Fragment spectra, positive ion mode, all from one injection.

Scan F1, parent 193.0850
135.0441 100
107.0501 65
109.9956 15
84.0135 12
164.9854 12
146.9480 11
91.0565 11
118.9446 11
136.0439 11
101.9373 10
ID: The ion is C11H13O3+. A better scan would help confirm this. Observed at 2.5 min.

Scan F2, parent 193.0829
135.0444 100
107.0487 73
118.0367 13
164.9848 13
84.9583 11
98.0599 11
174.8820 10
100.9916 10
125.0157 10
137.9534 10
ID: Tentative composition C9H14NaO3+. A better scan would help confirm this. Observed at 2.5 min.

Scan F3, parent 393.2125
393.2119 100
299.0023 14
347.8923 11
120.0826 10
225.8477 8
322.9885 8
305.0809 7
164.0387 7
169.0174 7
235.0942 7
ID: Tentative composition C19H29N4O5+. A better scan would help confirm this. Observed at 2.5 min.

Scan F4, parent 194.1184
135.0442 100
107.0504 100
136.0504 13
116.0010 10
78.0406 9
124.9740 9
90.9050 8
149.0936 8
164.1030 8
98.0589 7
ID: The ion is C11H16NO2+. A better scan would help confirm this. Observed at 2.8 min.

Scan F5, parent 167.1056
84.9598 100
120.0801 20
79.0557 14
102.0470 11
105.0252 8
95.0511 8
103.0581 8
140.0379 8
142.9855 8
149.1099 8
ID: By mass alone: 120.0801 C8H10N+. Observed at 2.8 min.

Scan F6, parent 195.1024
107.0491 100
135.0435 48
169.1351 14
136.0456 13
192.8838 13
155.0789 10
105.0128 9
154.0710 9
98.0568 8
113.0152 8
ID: C11H15O3+; most likely C11H14O3 as [M+H]+. No structure assigned. A better scan would help confirm this. (p = 0.86). Observed at 3.0 min.
Peak assignments: 135.0435: C8H7O2+; 107.0491: C7H7O+

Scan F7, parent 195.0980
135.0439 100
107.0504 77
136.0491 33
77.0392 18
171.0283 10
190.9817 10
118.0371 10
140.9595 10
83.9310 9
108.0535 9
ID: Unknown. Observed at 3.1 min.

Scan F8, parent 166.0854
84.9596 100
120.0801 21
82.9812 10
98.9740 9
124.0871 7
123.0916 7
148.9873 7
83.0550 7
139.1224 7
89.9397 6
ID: The ion is C9H12NO2+. A better scan would help confirm this. Some main peaks are unassigned, so the spectrum may be mixed. Observed at 3.3 min.

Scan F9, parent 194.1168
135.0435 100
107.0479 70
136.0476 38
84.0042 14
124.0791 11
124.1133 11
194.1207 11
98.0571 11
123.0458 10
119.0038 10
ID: Tentative composition C11H16NO2+. Observed at 3.4 min.

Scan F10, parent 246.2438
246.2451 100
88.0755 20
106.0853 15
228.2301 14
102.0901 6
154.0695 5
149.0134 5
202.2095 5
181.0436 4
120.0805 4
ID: By mass alone: 106.0853 C4H12NO2+, 88.0755 C4H10NO+. Observed at 3.6 min.

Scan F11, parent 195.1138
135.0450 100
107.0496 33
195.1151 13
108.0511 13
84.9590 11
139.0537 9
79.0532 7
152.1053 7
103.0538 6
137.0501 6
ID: The ion is C10H15N2O2+. A better scan would help confirm this. (p = 0.97). Observed at 3.7 min.
Candidates for C10H14N2O2 [M+H]+, with the chance of each: 0.09 4-[(2-aminoethylamino)methyl]benzoic acid, NCCNCc1ccc(C(=O)O)cc1; 0.04 2-aminoethyl 4-(aminomethyl)benzoate, NCCOC(=O)c1ccc(CN)cc1; 0.87 something else
Peak assignments: 135.0450: C8H7O2+; 107.0496: C7H7O+; 103.0538: C8H7+; 79.0532: C6H7+

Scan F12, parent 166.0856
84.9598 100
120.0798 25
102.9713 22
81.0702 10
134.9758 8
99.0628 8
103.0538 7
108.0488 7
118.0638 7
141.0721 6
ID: Tentative composition C9H12NO2+. A better scan would help confirm this. Some main peaks are unassigned, so the spectrum may be mixed. Observed at 3.8 min.

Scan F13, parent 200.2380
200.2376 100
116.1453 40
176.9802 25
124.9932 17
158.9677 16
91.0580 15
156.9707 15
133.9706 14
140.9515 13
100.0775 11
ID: The ion is C13H30N+. A better scan would help confirm this. Some main peaks are unassigned, so the spectrum may be mixed. Observed at 3.8 min.

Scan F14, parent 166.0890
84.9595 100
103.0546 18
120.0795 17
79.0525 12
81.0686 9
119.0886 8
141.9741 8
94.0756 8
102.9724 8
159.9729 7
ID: No confident match or formula. Observed at 4.3 min.

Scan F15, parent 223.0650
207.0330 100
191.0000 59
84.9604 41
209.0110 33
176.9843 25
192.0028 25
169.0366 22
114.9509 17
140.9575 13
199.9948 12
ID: Tentative composition C9H19S3+. A better scan would help confirm this. Some main peaks are unassigned, so the spectrum may be mixed. Observed at 4.5 min.

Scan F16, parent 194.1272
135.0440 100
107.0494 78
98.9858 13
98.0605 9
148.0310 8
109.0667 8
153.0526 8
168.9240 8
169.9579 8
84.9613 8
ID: By mass alone: 107.0494 C7H7O+, 98.0605 C5H8NO+. Observed at 5.0 min.

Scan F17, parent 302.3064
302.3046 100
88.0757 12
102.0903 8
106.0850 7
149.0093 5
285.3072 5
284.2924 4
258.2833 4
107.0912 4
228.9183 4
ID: Tentative composition C18H40NO2+. Observed at 5.1 min.

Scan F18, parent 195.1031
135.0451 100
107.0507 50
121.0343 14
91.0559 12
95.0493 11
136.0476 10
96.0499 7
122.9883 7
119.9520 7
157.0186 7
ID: By mass alone: 95.0493 C6H7O+. Observed at 5.5 min.

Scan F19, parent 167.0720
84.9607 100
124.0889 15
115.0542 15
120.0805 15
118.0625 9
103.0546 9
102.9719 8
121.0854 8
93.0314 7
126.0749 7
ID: By mass alone: 121.0854 C5H13O3+, 115.0542 C9H7+, 103.0546 C8H7+. Observed at 5.5 min.

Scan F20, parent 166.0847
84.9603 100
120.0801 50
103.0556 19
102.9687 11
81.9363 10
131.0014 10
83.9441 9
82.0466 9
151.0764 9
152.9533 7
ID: Losses from the precursor: CH2O2 to 120.0801. By mass alone: 120.0801 C8H10N+. Observed at 5.6 min.

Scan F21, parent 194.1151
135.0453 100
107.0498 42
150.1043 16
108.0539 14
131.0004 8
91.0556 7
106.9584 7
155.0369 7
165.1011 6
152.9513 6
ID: Unknown. Observed at 5.7 min.

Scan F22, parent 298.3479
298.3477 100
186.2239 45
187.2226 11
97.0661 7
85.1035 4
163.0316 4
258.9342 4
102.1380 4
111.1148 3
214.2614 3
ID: The ion is C20H44N+. A better scan would help confirm this. Observed at 5.8 min.

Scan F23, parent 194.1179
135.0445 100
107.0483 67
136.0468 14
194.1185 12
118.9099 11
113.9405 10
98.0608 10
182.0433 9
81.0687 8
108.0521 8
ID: The ion is C11H16NO2+. A better scan would help confirm this. (p = 0.98). Observed at 5.9 min.
Candidates, with the chance of each: 0.13 (4-carboxyphenyl)methyl-trimethylazanium, C[N+](C)(C)Cc1ccc(C(=O)O)cc1 as [M]+; 0.03 2-phenyl-2-(trimethylazaniumyl)acetate, C[N+](C)(C)C(C(=O)[O-])c1ccccc1 as [M+H]+; 0.03 C[N+](C)(C)CC(=O)c1ccc(O)cc1 as [M]+ (in silico); 0.81 something else
Peak assignments: 194.1185: C11H16NO2+ (precursor); 135.0445: C8H7O2+; 107.0483: C7H7O+; 98.0608: C5H8NO+

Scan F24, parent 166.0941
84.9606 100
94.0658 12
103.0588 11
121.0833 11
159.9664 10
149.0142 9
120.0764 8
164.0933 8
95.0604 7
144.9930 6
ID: Unassigned. Observed at 6.0 min.

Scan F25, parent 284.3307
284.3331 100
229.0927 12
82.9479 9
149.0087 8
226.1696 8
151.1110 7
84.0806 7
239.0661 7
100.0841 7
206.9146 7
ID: Tentative composition C19H42N+. A better scan would help confirm this. Observed at 6.1 min.

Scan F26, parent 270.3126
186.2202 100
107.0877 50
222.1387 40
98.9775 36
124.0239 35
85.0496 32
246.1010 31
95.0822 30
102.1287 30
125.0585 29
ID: Unknown. Observed at 6.2 min.

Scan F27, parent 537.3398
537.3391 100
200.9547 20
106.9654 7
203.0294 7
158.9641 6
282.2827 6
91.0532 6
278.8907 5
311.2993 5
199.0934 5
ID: Tentative composition C28H50NaO8+. A better scan would help confirm this. Observed at 6.4 min.

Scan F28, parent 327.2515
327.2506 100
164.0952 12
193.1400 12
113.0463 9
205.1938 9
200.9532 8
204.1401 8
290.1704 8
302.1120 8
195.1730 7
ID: Tentative composition C18H32N4Na+. This ion alone may not settle the call. Observed at 6.5 min.

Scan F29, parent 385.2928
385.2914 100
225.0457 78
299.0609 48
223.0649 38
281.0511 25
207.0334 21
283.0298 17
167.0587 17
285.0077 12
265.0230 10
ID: Unassigned. Observed at 6.6 min.

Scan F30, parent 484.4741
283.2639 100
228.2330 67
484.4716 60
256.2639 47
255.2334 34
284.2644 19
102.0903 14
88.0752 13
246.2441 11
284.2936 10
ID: Tentative composition C30H62NO3+. (p = 0.75). Observed at 6.6 min.
Peak assignments: 484.4716: C30H62NO3+ (precursor); 284.2936: C18H38NO+; 283.2639: C18H35O2+; 256.2639: C16H34NO+; 246.2441: C14H32NO2+; 228.2330: C14H30NO+; 88.0752: C4H10NO+

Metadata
Acquired on: maXis
Method: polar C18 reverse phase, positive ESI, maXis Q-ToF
Run type: blank
Data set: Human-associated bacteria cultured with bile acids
